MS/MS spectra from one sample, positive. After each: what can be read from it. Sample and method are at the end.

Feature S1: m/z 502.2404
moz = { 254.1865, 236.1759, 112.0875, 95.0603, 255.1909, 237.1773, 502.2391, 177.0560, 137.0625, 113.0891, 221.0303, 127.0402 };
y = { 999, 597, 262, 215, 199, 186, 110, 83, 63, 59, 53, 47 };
ann = ["C13H24N3O2+", "C13H22N3O+", "C5H10N3+", "C5H7N2+", "", "", "C22H36N3O10+ (precursor)", "", "", "", "", ""]
Ion formula probably C22H36N3O10+. (p = 0.50). Elutes at 173 s.

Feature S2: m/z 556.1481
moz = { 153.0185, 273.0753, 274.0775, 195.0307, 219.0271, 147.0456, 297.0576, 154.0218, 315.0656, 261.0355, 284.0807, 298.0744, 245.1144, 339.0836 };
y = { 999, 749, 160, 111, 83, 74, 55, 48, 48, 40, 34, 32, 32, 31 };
ann = ["C7H5O4+", "C15H13O5+", "", "", "", "", "C17H13O3S+", "", "", "", "", "", "", ""]
Ion formula probably C24H30NO12S+. (p = 0.69). Elutes at 174 s.
Candidates for C24H29NO12S [M+H]+, with the chance of each: 0.11 NC(CSC(CC(=O)c1c(O)cc(OC2OC(CO)C(O)C(O)C2O)cc1O)c1ccc(O)cc1)C(=O)O (in silico) | 0.89 none of these

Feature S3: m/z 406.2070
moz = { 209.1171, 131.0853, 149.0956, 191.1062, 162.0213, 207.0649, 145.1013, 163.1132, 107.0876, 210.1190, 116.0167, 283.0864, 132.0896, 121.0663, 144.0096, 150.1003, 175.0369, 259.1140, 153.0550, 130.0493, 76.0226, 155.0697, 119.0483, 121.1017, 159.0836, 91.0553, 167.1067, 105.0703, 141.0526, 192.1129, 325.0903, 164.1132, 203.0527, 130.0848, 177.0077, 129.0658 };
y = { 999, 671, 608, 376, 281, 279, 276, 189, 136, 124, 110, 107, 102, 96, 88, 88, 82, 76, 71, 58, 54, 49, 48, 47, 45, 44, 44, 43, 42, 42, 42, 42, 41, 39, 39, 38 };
ann = ["C12H17O3+", "C10H11+", "C10H13O+", "C12H15O2+", "", "C11H11O4+", "C11H13+", "", "", "", "", "", "", "", "", "", "", "", "C8H9O3+", "", "", "C8H11O3+", "C8H7O+", "C9H13+", "", "", "C10H15O2+", "C8H9+", "", "", "", "", "", "", "", ""]
Tentatively 12:4+3O fatty acyl hexoside, O=C(O)CC1CCC(=O)C1CC=CCCOC1OC(CO)C(O)C(O)C1O or a related isomer (C18H28O9, [M+NH4]+). Class: Fatty Acyls. (p = 0.68). Elutes at 167 s.

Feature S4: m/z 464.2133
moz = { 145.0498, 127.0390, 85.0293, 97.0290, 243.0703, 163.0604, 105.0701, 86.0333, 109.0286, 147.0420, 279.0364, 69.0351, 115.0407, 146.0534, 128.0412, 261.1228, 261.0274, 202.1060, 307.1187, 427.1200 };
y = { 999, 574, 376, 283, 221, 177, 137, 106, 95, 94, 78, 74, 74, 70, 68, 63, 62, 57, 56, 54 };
ann = ["C6H9O4+", "C6H7O3+", "C4H5O2+", "C5H5O2+", "C7H15O9+", "C6H11O5+", "C8H9+", "", "C6H5O2+", "", "", "", "", "", "", "", "", "", "", ""]
Tentatively OCC1OC(OCC2OC(OCCc3ccccc3)C(O)C(O)C2O)C(O)C(O)C1O or a related isomer (C20H30O11, [M+NH4]+). Class: Organooxygen compounds. (p = 0.52). Elutes at 185 s.
Candidates for C20H30O11 [M+NH4]+, with the chance of each: 0.26 OCC1OC(OCC2OC(OCCc3ccccc3)C(O)C(O)C2O)C(O)C(O)C1O | 0.05 Phenethyl sophoroside, OCC1OC(OC2C(OCCc3ccccc3)OC(CO)C(O)C2O)C(O)C(O)C1O | 0.03 CC(OC1OC(COC2OC(CO)C(O)C(O)C2O)C(O)C(O)C1O)c1ccccc1 | 0.66 none of these

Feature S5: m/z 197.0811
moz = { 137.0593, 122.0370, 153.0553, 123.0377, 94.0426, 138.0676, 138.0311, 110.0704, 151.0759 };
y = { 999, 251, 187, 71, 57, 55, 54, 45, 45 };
ann = ["C8H9O2+", "C7H6O2+•", "C8H9O3+", "", "", "", "", "", "C9H11O2+"]
Tentatively 4Hydroxy3MEthoxyPhenylPropionic acid, COc1cc(CCC(=O)O)ccc1O or a related isomer (C10H12O4, [M+H]+). Class: Phenols. (p = 0.59). Elutes at 141 s.
Candidates for C10H12O4 [M+H]+, with the chance of each: 0.45 4Hydroxy3MEthoxyPhenylPropionic acid, COc1cc(CCC(=O)O)ccc1O | 0.14 COC(=O)Cc1ccc(O)c(OC)c1 | 0.41 none of these

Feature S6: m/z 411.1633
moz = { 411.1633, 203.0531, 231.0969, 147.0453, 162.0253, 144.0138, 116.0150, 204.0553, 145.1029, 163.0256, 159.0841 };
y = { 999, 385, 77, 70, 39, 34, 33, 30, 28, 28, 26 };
ann = ["C18H28NaO9+ (precursor)", "C6H12NaO6+", "", "", "", "", "", "", "", "", ""]
C18H28NaO9+; most likely C18H28O9 as [M+Na]+. No structure assigned. A better scan would help confirm this. (p = 0.92). Elutes at 165 s.
Candidates for C18H28O9 [M+Na]+, with the chance of each: 0.09 beta-Glucopyranosyl-11-hydroxyjasmonic acid, CC(C=CCC1C(=O)CCC1CC(=O)O)OC1OC(CO)C(O)C(O)C1O | 0.07 CC=CC(CC1C(=O)CCC1CC(=O)O)OC1OC(CO)C(O)C(O)C1O | 0.84 none of these

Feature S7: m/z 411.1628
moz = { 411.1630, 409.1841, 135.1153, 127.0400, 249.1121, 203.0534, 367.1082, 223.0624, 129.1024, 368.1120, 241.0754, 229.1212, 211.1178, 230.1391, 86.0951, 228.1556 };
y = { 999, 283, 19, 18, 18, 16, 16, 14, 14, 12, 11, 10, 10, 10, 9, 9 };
C18H28NaO9+; most likely C18H28O9 as [M+Na]+. No structure assigned. Elutes at 188 s.

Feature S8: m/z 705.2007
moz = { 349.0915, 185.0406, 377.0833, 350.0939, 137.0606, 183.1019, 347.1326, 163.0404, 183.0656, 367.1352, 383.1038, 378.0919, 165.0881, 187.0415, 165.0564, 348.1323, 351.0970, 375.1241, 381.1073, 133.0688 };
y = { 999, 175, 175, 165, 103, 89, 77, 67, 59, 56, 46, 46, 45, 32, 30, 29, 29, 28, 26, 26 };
ann = ["C17H17O8+", "", "C16H18NaO9+", "", "C8H9O2+", "C10H15O3+", "", "", "C9H11O4+", "", "", "", "C8H14NaO2+", "", "", "", "", "", "", ""]
Ion formula probably C31H38NaO17+. (p = 0.60). Elutes at 122 s.

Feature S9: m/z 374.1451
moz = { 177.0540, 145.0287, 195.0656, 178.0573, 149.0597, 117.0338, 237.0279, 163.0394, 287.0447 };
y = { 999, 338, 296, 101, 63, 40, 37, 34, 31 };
ann = ["C10H9O3+", "C9H5O2+", "C10H11O4+", "", "C9H9O2+", "", "", "", ""]
Tentatively COc1cc(C=CC(=O)O)ccc1OC1OC(CO)C(O)C(O)C1O or a related isomer (C16H20O9, [M+NH4]+). Class: Organooxygen compounds. (p = 0.53). Elutes at 172 s.
Candidates for C16H20O9 [M+NH4]+, with the chance of each: 0.48 COc1cc(C=CC(=O)O)ccc1OC1OC(CO)C(O)C(O)C1O | 0.12 Feruloyl Hexoside, COc1cc(C=CC(=O)OC2OC(CO)C(O)C(O)C2O)ccc1O | 0.40 none of these

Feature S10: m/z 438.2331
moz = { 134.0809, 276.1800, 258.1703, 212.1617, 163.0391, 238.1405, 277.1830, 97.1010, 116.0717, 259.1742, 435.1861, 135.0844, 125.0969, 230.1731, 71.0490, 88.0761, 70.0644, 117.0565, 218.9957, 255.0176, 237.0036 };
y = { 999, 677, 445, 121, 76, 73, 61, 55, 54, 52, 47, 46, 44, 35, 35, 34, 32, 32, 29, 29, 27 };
ann = ["C5H12NO3+", "C13H26NO5+", "C13H24NO4+", "", "C9H7O3+", "", "", "C7H13+", "", "", "", "", "C8H13O+", "", "", "", "", "", "", "", ""]
Ion formula probably C19H36NO10+. (p = 0.82). Elutes at 179 s.

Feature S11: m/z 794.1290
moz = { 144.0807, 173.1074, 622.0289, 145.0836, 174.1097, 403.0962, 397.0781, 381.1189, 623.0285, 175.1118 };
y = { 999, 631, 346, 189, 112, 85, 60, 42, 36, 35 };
By mass alone: 173.1074 C11H13N2+, 144.0807 C10H10N+. Formula: undetermined. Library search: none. Elutes at 141 s.

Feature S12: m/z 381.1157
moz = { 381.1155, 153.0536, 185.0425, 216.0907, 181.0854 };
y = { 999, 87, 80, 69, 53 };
ann = ["C16H22NaO9+ (precursor)", "", "C6H10NaO5+", "", "C10H13O3+"]
Ion formula probably C16H22NaO9+. (p = 0.81). Elutes at 135 s.

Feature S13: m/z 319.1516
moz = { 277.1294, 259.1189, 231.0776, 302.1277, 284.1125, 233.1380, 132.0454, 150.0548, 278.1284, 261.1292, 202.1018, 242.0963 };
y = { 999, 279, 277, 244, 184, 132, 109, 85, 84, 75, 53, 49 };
Ranked ion formulas (unconfirmed): C14H27N2O2S2+, score 0.09. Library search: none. Elutes at 121 s.

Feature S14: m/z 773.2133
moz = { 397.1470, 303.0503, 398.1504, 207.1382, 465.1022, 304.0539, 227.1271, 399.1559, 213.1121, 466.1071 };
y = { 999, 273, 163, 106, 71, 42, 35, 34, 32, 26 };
Ion formula probably C33H41O21+. Elutes at 188 s.

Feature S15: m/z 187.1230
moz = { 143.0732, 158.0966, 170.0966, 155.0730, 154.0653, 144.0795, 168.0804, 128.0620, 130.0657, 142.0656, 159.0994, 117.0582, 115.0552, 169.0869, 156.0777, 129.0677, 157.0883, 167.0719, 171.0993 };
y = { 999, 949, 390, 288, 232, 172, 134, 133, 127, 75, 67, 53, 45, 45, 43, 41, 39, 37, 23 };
ann = ["C10H9N+•", "C11H12N+", "C12H12N+", "C11H9N+•", "", "", "", "C10H8+•", "C9H8N+", "C10H8N+", "", "", "C9H7+", "", "", "", "", "", ""]
Tentatively Tetrahydroharman, CC1NCCc2c1[nH]c1ccccc21 (C12H14N2, [M+H]+). (p = 0.63). Elutes at 176 s.
Candidates for C12H14N2 [M+H]+, with the chance of each: 0.63 Tetrahydroharman, CC1NCCc2c1[nH]c1ccccc21 | 0.06 1-methyl-2,3,4,5-tetrahydro-1H-pyrido[4,3-b]indole, CC1NCCc2[nH]c3ccccc3c21 | 0.31 none of these

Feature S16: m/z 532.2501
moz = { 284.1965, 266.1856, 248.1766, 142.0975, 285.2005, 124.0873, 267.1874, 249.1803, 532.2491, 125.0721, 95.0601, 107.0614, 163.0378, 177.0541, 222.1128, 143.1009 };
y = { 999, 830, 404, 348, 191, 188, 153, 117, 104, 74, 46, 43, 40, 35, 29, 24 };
ann = ["C14H26N3O3+", "C14H24N3O2+", "C14H22N3O+", "C6H12N3O+", "", "C6H10N3+", "", "", "C23H38N3O11+ (precursor)", "", "C5H7N2+", "C6H7N2+", "", "", "", ""]
Ion formula probably C23H38N3O11+. (p = 0.60). Elutes at 168 s.

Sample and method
Source given for the study: food metagenome
Mass spectrometer: maXis
Study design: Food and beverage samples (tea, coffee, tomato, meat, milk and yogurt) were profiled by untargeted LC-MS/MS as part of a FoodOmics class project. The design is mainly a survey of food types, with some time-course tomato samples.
Time: Day 1
Method: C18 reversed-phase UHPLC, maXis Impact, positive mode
Material: tomato
Extract: ethanol
Data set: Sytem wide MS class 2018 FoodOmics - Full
